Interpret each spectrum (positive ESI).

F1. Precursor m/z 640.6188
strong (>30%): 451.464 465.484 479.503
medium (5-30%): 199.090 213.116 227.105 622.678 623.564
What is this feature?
Best ion formula, uncertain: C40H82NO4+. A better scan would help confirm this. It comes off at 4166 s.

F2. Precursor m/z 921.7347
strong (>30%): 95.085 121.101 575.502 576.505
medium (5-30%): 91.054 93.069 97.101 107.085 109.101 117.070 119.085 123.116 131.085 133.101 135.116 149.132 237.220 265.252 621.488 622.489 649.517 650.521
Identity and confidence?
Low-mass fragments fit 149.132 C11H17+, 135.116 C10H15+, 133.101 C10H13+, 131.085 C10H11+, 123.116 C9H15+, 121.101 C9H13+, 119.085 C9H11+, 117.070 C9H9+, 109.101 C8H13+, 107.085 C8H11+, 97.101 C7H13+, 95.085 C7H11+, 93.069 C7H9+, 91.054 C7H7+. No confident formula. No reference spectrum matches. It comes off at 4168 s.

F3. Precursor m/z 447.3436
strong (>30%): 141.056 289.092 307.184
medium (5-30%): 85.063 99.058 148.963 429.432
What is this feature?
Best ion formula, uncertain: C28H47O4+. A better scan would help confirm this. Much of the strong signal is not assigned to this ion. It comes off at 4170 s.

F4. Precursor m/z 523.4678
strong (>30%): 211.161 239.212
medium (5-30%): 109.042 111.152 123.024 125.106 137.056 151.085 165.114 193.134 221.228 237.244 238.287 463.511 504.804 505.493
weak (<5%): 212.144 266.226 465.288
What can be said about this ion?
Ion formula C33H63O4+; adduct and structure open. A better scan would help confirm this. It comes off at 4176 s.

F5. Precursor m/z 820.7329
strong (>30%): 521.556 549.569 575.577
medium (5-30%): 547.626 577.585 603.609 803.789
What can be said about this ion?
Ion formula C51H98NO6+; adduct and structure open. A better scan would help confirm this. It comes off at 4180 s.

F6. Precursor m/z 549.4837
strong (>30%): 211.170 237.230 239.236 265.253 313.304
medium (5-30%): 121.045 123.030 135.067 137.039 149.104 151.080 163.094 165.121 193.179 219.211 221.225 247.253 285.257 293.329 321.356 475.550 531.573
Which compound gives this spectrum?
Best ion formula, uncertain: C35H65O4+. It comes off at 4181 s.

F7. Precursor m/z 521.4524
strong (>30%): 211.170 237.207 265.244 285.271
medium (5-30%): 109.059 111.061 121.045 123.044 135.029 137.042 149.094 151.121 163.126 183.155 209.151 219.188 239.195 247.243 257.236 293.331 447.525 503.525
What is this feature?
Ion formula C33H61O4+; adduct and structure open. A better scan would help confirm this. It comes off at 4183 s.

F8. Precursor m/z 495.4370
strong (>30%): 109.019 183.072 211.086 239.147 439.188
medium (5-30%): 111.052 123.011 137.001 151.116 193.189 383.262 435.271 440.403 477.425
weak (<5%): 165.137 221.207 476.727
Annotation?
Ion formula C31H59O4+; adduct and structure open. A better scan would help confirm this. Much of the strong signal is not assigned to this ion. It comes off at 4184 s.

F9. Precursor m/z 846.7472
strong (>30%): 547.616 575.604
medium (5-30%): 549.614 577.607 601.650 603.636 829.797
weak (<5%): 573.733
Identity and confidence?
Ion formula C53H100NO6+; adduct and structure open. A better scan would help confirm this. It comes off at 4185 s.

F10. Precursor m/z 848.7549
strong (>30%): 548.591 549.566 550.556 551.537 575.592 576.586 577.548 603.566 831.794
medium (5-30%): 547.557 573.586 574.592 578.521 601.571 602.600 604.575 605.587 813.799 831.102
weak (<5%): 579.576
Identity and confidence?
Best ion formula, uncertain: C53H100NO6+. The selected precursor is its M+2 isotope peak. It comes off at 4191 s.

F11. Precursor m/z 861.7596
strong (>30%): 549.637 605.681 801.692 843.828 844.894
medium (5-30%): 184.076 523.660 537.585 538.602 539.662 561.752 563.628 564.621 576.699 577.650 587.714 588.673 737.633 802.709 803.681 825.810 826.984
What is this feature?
Best ion formula, uncertain: C53H101N2O6+. Another ion of the same compound would help confirm this. It comes off at 4195 s.

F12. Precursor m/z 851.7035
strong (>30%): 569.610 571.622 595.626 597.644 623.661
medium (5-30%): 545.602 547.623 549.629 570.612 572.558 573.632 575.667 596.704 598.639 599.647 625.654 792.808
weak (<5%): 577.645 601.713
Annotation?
Ion formula C53H96NaO6+; adduct and structure open. A better scan would help confirm this. It comes off at 4201 s.

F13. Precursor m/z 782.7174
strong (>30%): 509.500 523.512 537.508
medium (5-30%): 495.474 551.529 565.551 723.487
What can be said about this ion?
Ion formula C48H96NO6+; adduct and structure open. It comes off at 4205 s.

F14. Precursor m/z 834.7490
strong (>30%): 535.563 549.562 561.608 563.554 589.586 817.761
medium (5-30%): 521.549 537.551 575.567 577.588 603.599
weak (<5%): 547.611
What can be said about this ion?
Best ion formula, uncertain: C52H100NO6+. A better scan would help confirm this. It comes off at 4206 s.

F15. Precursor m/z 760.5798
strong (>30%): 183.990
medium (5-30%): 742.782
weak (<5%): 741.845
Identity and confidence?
Best ion formula, uncertain: C42H83NO8P+. A better scan would help confirm this. Much of the strong signal is not assigned to this ion. It comes off at 4208 s.

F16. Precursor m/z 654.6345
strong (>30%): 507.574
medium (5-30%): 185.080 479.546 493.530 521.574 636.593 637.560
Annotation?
Best ion formula, uncertain: C41H84NO4+. It comes off at 4210 s.

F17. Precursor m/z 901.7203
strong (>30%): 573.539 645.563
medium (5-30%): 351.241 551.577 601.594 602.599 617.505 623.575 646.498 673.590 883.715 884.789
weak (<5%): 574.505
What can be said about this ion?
Best ion formula, uncertain: C57H98NaO6+. A better scan would help confirm this. It comes off at 4214 s.

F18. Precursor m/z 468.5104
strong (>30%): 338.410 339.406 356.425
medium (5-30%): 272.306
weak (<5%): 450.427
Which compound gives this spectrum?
Ion formula C31H66NO+; adduct and structure open. A better scan would help confirm this. It comes off at 4215 s.

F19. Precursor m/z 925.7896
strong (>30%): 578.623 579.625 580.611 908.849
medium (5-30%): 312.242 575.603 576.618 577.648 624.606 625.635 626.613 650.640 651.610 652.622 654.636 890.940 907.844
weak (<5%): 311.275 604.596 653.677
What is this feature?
Best ion formula, uncertain: C58H105N2O6+. Another ion of the same compound would help confirm this. It comes off at 4219 s.

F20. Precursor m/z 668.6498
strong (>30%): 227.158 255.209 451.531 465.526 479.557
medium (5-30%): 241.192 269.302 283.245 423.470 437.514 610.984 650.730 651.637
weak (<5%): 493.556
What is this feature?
Best ion formula, uncertain: C42H86NO4+. It comes off at 4221 s.

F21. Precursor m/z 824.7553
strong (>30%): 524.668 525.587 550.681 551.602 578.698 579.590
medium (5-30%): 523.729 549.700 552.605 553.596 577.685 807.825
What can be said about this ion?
Best ion formula, uncertain: C51H100NO6+. The selected precursor is its M+2 isotope peak. It comes off at 4224 s.

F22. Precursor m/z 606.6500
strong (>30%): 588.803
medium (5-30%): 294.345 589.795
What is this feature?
Reads as inorganic or metal-containing ion. A better scan would help confirm this. It comes off at 4227 s.

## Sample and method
Organism: Homo sapiens
Acquired on: LTQ Orbitrap Velos
Preparation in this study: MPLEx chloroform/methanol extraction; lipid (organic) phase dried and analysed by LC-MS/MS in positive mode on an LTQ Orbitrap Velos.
Material: Calu-3 2B4 cells
Method: lipidomics, positive mode
Time: 7 hours
Treatment: MERS-CoV delta4b mutant infection
Project: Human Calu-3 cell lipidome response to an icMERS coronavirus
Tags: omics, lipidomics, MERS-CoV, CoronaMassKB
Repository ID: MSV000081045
